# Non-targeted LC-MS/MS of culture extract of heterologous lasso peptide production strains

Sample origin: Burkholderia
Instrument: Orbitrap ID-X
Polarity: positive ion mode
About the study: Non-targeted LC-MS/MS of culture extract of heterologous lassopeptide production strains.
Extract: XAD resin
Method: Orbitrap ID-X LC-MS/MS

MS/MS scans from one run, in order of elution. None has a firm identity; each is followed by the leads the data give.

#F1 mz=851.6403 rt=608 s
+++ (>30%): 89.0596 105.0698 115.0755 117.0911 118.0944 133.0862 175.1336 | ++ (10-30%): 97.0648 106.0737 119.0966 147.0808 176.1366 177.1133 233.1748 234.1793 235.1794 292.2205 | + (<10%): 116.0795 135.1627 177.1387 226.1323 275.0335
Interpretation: Fragments with one fitting formula: 117.0911 C6H13O2+, 115.0755 C6H11O2+, 105.0698 C8H9+, 97.0648 C6H9O+, 89.0596 C4H9O2+. Formula: undetermined. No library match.

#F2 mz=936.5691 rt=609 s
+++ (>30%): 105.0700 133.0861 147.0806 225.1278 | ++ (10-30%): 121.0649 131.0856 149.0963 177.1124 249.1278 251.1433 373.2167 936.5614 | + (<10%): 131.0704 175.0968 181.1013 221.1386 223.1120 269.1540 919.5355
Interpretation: Fragments with one fitting formula: 149.0963 C10H13O+, 131.0856 C10H11+, 121.0649 C8H9O+, 105.0700 C8H9+. Formula: undetermined. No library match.

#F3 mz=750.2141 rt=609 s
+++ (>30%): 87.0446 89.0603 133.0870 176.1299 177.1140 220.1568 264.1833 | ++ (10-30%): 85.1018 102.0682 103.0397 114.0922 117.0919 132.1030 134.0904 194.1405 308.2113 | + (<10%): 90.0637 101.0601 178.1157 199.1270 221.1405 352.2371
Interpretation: Fragments with one fitting formula: 101.0601 C5H9O2+, 89.0603 C4H9O2+, 87.0446 C4H7O2+. Formula: undetermined. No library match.

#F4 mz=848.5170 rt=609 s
+++ (>30%): 89.0597 105.0699 [C8H9+] 115.0754 [C6H11O2+] 117.0911 [C6H13O2+] 133.0861 147.0807 [C10H11O+] 175.1333 [C9H19O3+] 225.1282 [C16H17O+] 233.1758 [C12H25O4+] | ++ (10-30%): 121.0650 [C8H9O+] 149.0964 [C10H13O+] 177.1126 291.2183 373.2191 | + (<10%): 97.0648 [C6H9O+] 99.0806 [C6H11O+] 101.0961 [C6H13O+] 131.0858 [C10H11+] 223.1131 249.1279 [C18H17O+] 251.1436 [C18H19O+] 349.2606
Interpretation: Best ion formula, uncertain: C46H74NO13+. This scan alone may not settle the call. Confidence 0.82.

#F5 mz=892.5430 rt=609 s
+++ (>30%): 105.0699 [C8H9+] 133.0860 147.0806 [C10H11O+] 225.1279 [C16H17O+] | ++ (10-30%): 121.0649 [C8H9O+] 131.0856 [C10H11+] 149.0962 [C10H13O+] 177.1125 373.2173 [C26H29O2+] | + (<10%): 103.0754 [C5H11O2+] 117.0910 [C6H13O2+] 129.0701 [C10H9+] 131.0704 [C6H11O3+] 175.0966 [C8H15O4+] 221.1389 223.1122 [C16H15O+] 249.1280 [C18H17O+] 251.1435 [C18H19O+] 269.1543 [C18H21O2+] 875.5114 892.5402 [C48H78NO14+ precursor]
Interpretation: Best ion formula, uncertain: C48H78NO14+. Confidence 0.59.
Candidates for C48H74O14 [M+NH4]+, with the chance of each: CC(c1ccccc1)c1ccc(OCCOCCOCCOCCOCCOCCOCCOCCOCCOCCOCCOCCOCCO)c(C(C)c2ccccc2)c1, p=23%; something else, p=77%

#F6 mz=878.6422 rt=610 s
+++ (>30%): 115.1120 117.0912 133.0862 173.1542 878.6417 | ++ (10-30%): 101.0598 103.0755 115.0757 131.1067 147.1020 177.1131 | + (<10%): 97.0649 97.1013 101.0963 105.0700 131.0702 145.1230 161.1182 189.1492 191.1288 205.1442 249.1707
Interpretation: Fragments with one fitting formula: 173.1542 C10H21O2+, 147.1020 C7H15O3+, 131.1067 C7H15O2+, 131.0702 C6H11O3+, 117.0912 C6H13O2+, 115.1120 C7H15O+, 115.0757 C6H11O2+, 105.0700 C8H9+, 103.0755 C5H11O2+, 101.0963 C6H13O+, 101.0598 C5H9O2+, 97.1013 C7H13+, 97.0649 C6H9O+. Formula: undetermined. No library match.

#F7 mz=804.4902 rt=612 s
+++ (>30%): 89.0597 105.0699 [C8H9+] 133.0860 147.0806 [C10H11O+] 225.1278 [C16H17O+] | ++ (10-30%): 87.0441 [C4H7O2+] 121.0649 [C8H9O+] 131.0856 [C10H11+] 149.0962 [C10H13O+] 177.1124 251.1434 [C18H19O+] 373.2169 [C26H29O2+] | + (<10%): 131.0704 [C6H11O3+] 223.1122 [C16H15O+] 249.1279 [C18H17O+] 269.1542 [C18H21O2+] 683.3984 [C36H59O12+ (loss of C8H11N)] 787.4592 804.4868 [C44H70NO12+ precursor]
Interpretation: Ion C44H70NO12+, likely [M+NH4]+ of C44H66O12; structure open. Confidence 0.86.

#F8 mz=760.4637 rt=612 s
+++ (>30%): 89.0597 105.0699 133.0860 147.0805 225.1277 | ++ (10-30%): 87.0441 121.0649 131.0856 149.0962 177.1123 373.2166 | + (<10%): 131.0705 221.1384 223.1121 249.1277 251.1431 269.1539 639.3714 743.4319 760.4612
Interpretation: Fragments with one fitting formula: 149.0962 C10H13O+, 131.0856 C10H11+, 131.0705 C6H11O3+, 121.0649 C8H9O+, 105.0699 C8H9+, 89.0597 C4H9O2+, 87.0441 C4H7O2+. Formula: undetermined. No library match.
